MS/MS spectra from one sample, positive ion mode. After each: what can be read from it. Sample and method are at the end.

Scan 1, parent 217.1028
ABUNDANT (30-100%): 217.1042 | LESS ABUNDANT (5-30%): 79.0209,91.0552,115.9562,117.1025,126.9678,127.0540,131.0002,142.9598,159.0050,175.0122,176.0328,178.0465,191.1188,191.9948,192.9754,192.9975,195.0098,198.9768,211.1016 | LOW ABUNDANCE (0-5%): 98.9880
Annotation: No formula scored well. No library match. Retention time: 6.0 min.

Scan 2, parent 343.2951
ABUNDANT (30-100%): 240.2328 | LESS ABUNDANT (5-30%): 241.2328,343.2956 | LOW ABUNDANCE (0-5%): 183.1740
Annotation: The ion is C19H39N2O3+. Class: Carboxylic acids and derivatives. This scan alone may not settle the call. Retention time: 6.8 min.
Annotated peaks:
  240.2328 C15H30NO+
  343.2956 C19H39N2O3+ precursor

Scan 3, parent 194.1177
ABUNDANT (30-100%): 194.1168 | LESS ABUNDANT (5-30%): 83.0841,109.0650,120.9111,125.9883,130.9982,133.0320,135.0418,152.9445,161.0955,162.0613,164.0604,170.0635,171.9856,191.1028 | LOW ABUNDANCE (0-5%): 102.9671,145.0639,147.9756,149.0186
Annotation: Tentative composition C11H16NO2+. Retention time: 6.2 min.

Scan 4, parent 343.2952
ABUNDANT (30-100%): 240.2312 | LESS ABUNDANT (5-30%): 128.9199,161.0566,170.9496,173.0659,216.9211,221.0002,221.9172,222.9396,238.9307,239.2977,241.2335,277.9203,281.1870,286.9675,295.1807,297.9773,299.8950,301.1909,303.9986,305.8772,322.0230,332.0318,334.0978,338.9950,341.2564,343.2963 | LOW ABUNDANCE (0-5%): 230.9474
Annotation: Tentative composition C19H39N2O3+. Retention time: 6.8 min.

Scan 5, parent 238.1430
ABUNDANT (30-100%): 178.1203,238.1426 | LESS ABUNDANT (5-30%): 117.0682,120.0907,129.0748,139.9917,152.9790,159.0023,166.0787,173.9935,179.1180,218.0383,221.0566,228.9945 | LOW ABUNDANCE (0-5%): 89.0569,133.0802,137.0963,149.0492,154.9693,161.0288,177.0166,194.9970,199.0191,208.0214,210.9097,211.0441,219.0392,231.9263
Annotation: Tentative composition C13H20NO3+. Retention time: 6.5 min.

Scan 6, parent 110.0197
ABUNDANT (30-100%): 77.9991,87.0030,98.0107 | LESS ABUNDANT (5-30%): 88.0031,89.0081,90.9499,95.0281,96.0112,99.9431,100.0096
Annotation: Likely magnesium adduct ion: MgC2H7O2Na+. This scan alone may not settle the call. Retention time: 6.1 min.

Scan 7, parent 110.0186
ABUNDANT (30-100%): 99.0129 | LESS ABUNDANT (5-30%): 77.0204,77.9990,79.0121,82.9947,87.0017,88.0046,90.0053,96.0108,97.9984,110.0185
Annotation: Likely magnesium adduct ion: MgC2H7O2Na+. This scan alone may not settle the call. Retention time: 6.5 min.

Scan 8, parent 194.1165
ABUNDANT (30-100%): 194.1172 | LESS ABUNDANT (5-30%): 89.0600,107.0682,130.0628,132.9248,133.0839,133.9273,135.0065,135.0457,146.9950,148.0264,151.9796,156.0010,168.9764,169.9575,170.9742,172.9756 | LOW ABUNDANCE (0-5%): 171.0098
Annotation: Tentative composition C11H16NO2+. This scan alone may not settle the call. Retention time: 6.2 min.

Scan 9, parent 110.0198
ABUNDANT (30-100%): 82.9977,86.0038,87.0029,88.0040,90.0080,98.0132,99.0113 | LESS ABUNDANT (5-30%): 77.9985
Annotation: Likely magnesium adduct ion: MgC2H7O2Na+. This scan alone may not settle the call. Retention time: 6.2 min.

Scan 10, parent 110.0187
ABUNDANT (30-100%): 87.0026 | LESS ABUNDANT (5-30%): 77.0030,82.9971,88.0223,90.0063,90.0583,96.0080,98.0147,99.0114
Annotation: Likely magnesium adduct ion: MgC2H7O2Na+. This scan alone may not settle the call. Retention time: 6.3 min.

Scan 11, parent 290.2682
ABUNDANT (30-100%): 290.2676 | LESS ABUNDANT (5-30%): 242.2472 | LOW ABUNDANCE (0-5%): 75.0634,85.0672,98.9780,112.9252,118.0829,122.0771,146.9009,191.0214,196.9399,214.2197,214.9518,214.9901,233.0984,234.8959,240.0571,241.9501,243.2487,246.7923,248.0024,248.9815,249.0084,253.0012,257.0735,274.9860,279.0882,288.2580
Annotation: Tentative composition C16H36NO3+. Retention time: 6.9 min.

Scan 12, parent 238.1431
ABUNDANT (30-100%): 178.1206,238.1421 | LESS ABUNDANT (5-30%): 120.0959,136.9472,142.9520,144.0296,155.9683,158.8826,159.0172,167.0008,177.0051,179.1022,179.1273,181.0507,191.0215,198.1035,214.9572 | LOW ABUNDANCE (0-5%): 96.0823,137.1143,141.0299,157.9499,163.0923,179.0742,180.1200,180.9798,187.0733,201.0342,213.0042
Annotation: Tentative composition C13H20NO3+. Retention time: 6.4 min.

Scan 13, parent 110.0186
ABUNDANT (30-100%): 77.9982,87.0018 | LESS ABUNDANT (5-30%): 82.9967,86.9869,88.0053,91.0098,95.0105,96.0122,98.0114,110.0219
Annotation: Likely magnesium adduct ion: MgC2H7O2Na+. Retention time: 6.1 min.

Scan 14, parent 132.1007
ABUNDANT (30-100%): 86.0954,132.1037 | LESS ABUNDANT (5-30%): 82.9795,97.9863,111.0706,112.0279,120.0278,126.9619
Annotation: Mass differences fit CH2O2 to 86.0954. No formula scored well. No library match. Retention time: 6.8 min.

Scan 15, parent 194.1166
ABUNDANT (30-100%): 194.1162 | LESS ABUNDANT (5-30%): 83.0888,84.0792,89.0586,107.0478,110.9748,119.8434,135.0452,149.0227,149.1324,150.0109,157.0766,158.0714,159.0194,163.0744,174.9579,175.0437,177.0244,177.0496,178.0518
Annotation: Tentative composition C11H16NO2+. Retention time: 6.8 min.

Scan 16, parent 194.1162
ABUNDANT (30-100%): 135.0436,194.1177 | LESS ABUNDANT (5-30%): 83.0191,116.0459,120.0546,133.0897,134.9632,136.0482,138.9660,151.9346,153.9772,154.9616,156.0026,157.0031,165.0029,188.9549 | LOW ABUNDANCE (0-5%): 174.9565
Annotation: The ion is C11H16NO2+. This scan alone may not settle the call. Retention time: 6.7 min.

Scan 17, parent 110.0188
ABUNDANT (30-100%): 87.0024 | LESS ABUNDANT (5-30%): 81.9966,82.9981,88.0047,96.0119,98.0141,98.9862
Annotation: Likely magnesium adduct ion: MgC2H7O2Na+. This scan alone may not settle the call. Retention time: 6.4 min.

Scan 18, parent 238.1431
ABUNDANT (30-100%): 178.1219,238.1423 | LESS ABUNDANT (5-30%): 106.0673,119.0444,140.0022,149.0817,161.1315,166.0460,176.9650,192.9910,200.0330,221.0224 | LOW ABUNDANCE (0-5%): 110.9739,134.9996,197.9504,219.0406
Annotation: Tentative composition C13H20NO3+. This scan alone may not settle the call. Retention time: 6.5 min.
Annotated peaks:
  161.1315 C12H17+ loss of CH3NO3
  178.1219 C11H16NO+ loss of C2H4O2
  238.1423 C13H20NO3+ precursor

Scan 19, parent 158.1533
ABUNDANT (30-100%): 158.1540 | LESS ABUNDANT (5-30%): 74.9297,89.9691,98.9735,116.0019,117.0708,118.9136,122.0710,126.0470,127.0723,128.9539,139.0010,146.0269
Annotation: Tentative composition C9H20NO+. This scan alone may not settle the call. Retention time: 6.4 min.

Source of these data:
Mass spectrometer: maXis
Run type: blank
Title: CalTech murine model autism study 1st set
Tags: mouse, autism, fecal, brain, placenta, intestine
